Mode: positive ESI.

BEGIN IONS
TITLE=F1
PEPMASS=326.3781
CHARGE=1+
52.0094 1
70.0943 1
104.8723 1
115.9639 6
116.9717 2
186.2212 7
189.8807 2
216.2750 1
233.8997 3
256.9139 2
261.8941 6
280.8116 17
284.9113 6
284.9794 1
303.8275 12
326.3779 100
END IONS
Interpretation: Best ion formula, uncertain: C22H48N+. A better scan would help confirm this. It comes off at 10.9 min.

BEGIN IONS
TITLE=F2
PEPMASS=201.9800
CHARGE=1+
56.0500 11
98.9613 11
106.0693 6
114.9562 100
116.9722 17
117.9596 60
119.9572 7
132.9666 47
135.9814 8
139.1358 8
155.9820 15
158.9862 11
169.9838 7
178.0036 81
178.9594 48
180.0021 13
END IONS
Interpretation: Reads as inorganic or metal-containing ion. It comes off at 11.3 min.

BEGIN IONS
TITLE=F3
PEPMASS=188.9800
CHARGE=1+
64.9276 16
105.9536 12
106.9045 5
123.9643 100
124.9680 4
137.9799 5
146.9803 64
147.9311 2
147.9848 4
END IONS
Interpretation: Reads as inorganic or metal-containing ion. It comes off at 11.3 min.

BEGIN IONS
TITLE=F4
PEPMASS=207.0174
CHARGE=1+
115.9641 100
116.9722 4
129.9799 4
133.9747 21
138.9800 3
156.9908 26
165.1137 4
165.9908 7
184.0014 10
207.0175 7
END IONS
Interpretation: Reads as inorganic or metal-containing ion. It comes off at 11.2 min.

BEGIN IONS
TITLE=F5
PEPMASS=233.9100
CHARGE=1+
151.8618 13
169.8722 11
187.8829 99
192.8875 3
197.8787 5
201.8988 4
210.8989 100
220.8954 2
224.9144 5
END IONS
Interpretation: Reads as inorganic or metal-containing ion. It comes off at 11.3 min.

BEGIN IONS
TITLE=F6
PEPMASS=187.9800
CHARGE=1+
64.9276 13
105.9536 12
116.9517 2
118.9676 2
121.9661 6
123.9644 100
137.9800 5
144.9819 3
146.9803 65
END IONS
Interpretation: Reads as inorganic or metal-containing ion. It comes off at 10.8 min.

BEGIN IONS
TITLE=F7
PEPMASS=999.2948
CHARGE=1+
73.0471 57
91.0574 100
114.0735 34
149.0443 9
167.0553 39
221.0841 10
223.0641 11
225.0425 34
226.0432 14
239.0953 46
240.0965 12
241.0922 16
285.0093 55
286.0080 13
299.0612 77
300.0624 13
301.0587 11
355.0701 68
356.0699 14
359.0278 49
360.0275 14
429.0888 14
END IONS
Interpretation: Reads as siloxane background ion. It comes off at 10.8 min.

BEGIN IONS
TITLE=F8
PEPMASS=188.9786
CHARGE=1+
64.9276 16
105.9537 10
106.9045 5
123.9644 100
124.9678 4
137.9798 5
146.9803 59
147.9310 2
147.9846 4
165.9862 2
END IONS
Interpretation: Reads as inorganic or metal-containing ion. It comes off at 10.8 min.

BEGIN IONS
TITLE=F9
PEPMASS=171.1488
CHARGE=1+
55.0546 5 C4H7+
62.9293 3
64.0162 3
72.0447 56 C3H6NO+ loss of C6H13N
83.0858 14 C6H11+ loss of C3H8N2O
88.9385 2
89.0710 76 C3H9N2O+ loss of C6H10
116.9719 2
127.9530 2
129.9654 2
139.9880 3
148.9271 2
148.9773 49
171.1493 100 C9H19N2O+ (precursor)
END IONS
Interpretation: Ion C9H19N2O+, likely [M+H]+ of C9H18N2O; structure open. It comes off at 11.1 min.
Ranked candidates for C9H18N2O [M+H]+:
- 3-Cyclohexyl-1,1-dimethylurea, CN(C)C(=O)NC1CCCCC1: 0.27
- something else: 0.73

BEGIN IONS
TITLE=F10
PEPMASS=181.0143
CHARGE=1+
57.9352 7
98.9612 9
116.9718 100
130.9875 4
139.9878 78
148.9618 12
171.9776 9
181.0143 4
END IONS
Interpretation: Reads as inorganic or metal-containing ion. It comes off at 11.1 min.

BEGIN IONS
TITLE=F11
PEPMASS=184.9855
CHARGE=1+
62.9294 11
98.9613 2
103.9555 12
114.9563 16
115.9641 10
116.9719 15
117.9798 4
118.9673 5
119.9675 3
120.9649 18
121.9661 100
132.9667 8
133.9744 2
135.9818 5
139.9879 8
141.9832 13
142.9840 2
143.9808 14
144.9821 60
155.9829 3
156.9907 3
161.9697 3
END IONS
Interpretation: Reads as inorganic or metal-containing ion. It comes off at 10.8 min.

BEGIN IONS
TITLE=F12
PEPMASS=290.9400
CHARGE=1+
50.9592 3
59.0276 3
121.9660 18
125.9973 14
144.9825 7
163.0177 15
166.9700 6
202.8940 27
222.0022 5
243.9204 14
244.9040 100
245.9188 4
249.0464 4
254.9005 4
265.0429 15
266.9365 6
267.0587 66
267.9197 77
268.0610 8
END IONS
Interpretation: Reads as inorganic or metal-containing ion. It comes off at 11.1 min.

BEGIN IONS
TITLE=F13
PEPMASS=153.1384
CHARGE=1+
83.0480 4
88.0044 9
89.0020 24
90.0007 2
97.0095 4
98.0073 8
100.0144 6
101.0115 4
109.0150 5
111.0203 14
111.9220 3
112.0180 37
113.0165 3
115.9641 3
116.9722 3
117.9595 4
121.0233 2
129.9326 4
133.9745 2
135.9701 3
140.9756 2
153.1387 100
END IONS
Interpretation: Best ion formula, uncertain: C9H17N2+. Another ion of the same compound would help confirm this. It comes off at 11.3 min.

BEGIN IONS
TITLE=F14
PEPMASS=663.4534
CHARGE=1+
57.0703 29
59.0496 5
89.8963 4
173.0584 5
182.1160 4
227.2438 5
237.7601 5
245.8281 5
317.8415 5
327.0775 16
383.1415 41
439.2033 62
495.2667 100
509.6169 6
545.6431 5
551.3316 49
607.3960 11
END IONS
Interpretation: By mass alone: 59.0496 C3H7O+, 57.0703 C4H9+. Formula: undetermined. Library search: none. It comes off at 11.0 min.

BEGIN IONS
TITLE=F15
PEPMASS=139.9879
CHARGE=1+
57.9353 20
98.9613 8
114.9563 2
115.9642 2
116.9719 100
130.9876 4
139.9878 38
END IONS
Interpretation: Reads as inorganic or metal-containing ion. It comes off at 11.2 min.

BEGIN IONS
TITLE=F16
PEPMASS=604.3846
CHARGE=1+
56.0060 2
87.0441 40 C4H7O2+
118.8783 3
121.0649 17 C8H9O+
163.0755 15 C10H11O2+
177.1275 100 C12H17O+
178.1300 3
207.1016 47 C12H15O3+
208.1036 3
219.1381 4
263.1641 44 C16H23O3+
385.0829 3
452.7799 3
END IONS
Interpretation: [M+NH4]+ of C34H50O8, probably Cc1cc(CCC(=O)OCCOCCOCCOC(=O)CCc2cc(C)c(O)c(C(C)(C)C)c2)cc(C(C)(C)C)c1O. Likely class: Benzene and substituted derivatives. It comes off at 10.8 min.
Ranked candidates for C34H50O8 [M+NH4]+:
- Cc1cc(CCC(=O)OCCOCCOCCOC(=O)CCc2cc(C)c(O)c(C(C)(C)C)c2)cc(C(C)(C)C)c1O: 0.85
- something else: 0.15

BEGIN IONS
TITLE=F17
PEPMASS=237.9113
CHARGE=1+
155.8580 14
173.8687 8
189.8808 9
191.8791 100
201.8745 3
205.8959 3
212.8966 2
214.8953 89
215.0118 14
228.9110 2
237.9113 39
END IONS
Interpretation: Reads as inorganic or metal-containing ion. It comes off at 11.3 min.

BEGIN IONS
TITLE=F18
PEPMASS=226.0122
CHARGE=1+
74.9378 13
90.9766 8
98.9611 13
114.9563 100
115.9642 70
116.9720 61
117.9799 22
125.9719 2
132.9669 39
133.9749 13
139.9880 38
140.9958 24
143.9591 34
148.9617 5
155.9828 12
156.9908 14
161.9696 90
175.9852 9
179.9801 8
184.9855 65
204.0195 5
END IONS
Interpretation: Reads as inorganic or metal-containing ion. It comes off at 11.2 min.

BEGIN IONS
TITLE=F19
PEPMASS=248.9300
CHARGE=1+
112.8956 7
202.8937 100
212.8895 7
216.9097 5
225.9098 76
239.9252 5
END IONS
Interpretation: Reads as inorganic or metal-containing ion. It comes off at 11.4 min.

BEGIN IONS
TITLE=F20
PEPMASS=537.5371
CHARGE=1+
117.9587 3
124.1497 3
152.9678 4
281.2949 28 C18H37N2+
282.2787 100 C18H36NO+
299.3048 17 C18H39N2O+
330.1407 3
537.5374 5 C34H69N2O2+ (precursor)
END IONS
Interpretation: Likely N-[2-(hexadecanoylamino)ethyl]hexadecanamide, CCCCCCCCCCCCCCCC(=O)NCCNC(=O)CCCCCCCCCCCCCCC or a close isomer (C34H68N2O2, [M+H]+). Likely class: Fatty Acyls. It comes off at 11.5 min.
Ranked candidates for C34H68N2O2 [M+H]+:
- N-[2-(hexadecanoylamino)ethyl]hexadecanamide, CCCCCCCCCCCCCCCC(=O)NCCNC(=O)CCCCCCCCCCCCCCC: 0.72
- 2-hexyl-N-[2-(2-hexyldecanoylamino)ethyl]decanamide, CCCCCCCCC(CCCCCC)C(=O)NCCNC(=O)C(CCCCCC)CCCCCCCC: 0.04
- something else: 0.24

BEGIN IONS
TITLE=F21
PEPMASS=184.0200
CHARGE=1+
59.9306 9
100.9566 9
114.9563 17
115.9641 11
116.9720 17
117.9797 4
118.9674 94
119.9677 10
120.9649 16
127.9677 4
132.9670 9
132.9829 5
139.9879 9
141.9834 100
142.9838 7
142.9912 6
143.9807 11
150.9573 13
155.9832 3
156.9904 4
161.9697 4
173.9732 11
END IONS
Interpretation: Reads as inorganic or metal-containing ion. It comes off at 11.5 min.

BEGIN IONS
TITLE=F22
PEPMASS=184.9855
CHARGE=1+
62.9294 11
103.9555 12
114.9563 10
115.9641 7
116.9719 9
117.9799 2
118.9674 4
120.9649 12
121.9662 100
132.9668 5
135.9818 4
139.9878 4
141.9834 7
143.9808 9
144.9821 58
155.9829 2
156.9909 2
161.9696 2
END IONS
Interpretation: Reads as inorganic or metal-containing ion. It comes off at 11.3 min.

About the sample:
Sample origin: Mus musculus
MS platform: Q Exactive
Run details: treatment: control (no sleep deprivation); strain: C57BL/6N; method: C18 reverse phase, positive mode, Q Exactive; material: serum; extract: methanol-water (4:1); health: healthy
Data set: ONR Primary - plasma
